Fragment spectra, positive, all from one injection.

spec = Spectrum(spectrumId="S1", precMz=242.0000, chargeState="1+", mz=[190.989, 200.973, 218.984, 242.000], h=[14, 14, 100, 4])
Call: Likely inorganic or metal-containing ion. It comes off at 0.6 min.

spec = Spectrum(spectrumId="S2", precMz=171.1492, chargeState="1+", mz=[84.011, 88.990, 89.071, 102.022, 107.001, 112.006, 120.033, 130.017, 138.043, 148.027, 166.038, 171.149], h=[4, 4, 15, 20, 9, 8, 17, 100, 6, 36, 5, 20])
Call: Ion formula probably C9H19N2O+. A better scan would help confirm this. Much of the strong signal is not assigned to this ion. It comes off at 0.5 min.

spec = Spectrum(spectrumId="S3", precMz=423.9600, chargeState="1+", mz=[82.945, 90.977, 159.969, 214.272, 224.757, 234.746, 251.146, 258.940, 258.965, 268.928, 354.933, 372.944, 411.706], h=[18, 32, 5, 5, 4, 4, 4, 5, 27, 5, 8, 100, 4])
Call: Likely inorganic or metal-containing ion. It comes off at 0.6 min.

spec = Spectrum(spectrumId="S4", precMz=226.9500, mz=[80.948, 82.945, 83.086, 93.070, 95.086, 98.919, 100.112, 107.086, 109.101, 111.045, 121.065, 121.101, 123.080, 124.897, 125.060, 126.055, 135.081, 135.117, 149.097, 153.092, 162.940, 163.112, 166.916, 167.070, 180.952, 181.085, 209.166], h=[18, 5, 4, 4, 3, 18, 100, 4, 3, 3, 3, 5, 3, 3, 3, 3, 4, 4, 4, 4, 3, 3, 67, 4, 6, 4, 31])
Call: Likely inorganic or metal-containing ion. A better scan would help confirm this. It comes off at 0.6 min.

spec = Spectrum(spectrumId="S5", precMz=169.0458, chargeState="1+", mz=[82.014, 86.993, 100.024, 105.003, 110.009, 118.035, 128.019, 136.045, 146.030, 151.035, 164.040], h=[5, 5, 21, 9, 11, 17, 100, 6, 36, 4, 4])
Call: Probably not a sample metabolite as such: magnesium adduct ion, MgC5H9N2O3+. It comes off at 0.6 min.

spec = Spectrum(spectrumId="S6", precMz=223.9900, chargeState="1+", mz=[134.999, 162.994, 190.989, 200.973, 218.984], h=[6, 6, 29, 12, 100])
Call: Likely metal adduct ion. It comes off at 0.6 min.

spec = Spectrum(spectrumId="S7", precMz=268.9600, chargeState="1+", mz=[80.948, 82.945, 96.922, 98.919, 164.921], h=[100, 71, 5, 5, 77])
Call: Likely inorganic or metal-containing ion. It comes off at 0.6 min.

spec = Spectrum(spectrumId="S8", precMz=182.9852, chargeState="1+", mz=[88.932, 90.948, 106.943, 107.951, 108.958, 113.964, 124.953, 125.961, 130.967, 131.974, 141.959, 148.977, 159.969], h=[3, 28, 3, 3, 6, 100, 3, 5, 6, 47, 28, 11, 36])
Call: Likely inorganic or metal-containing ion. It comes off at 0.5 min.

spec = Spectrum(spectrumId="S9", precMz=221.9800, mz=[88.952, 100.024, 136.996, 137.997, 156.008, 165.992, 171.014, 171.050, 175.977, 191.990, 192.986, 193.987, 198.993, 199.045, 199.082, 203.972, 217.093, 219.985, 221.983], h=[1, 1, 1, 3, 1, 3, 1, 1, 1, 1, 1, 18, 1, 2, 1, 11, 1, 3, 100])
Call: Likely inorganic or metal-containing ion. It comes off at 0.6 min.

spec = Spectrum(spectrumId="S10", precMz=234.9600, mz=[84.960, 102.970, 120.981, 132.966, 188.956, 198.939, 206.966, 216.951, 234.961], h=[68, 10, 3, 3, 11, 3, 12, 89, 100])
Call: Likely inorganic or metal-containing ion. It comes off at 0.6 min.

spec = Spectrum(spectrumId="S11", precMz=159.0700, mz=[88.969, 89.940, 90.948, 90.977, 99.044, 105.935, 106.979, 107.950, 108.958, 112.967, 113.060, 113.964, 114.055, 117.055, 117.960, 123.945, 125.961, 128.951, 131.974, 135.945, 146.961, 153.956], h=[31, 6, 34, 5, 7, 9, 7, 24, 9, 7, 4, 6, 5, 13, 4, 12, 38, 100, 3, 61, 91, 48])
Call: Likely inorganic or metal-containing ion. It comes off at 0.5 min.

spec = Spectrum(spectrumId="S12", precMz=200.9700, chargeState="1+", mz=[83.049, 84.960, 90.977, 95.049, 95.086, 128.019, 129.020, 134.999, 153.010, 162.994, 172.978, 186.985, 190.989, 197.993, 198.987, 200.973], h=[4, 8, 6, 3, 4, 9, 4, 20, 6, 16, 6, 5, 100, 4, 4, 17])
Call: Probably not a sample metabolite as such: iron adduct ion, FeC3H8NO4Na+. A better scan would help confirm this. It comes off at 0.6 min.

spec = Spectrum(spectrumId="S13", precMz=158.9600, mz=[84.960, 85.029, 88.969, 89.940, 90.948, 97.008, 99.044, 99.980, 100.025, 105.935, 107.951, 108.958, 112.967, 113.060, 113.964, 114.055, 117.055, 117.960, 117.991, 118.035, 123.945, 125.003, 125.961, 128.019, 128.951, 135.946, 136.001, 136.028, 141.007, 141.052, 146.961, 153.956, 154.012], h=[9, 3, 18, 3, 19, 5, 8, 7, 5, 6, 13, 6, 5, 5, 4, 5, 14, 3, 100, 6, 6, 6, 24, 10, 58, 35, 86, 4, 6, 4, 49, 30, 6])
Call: Likely inorganic or metal-containing ion. A better scan would help confirm this. It comes off at 0.5 min.

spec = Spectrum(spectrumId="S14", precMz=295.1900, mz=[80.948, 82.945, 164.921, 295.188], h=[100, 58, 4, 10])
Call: Likely inorganic or metal-containing ion. A better scan would help confirm this. It comes off at 0.6 min.

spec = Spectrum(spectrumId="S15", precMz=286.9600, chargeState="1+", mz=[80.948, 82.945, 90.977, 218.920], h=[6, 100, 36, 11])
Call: Likely inorganic or metal-containing ion. It comes off at 0.6 min.

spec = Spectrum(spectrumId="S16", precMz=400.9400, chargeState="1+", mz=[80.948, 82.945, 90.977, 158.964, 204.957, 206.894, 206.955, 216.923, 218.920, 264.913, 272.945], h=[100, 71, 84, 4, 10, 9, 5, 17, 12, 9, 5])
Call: Likely inorganic or metal-containing ion. It comes off at 0.6 min.

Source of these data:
Source given for the study: environmental samples
Acquired on: Q Exactive
Extract: solid-phase extraction (PPL)
Setting: coral reef, Moorea
Material: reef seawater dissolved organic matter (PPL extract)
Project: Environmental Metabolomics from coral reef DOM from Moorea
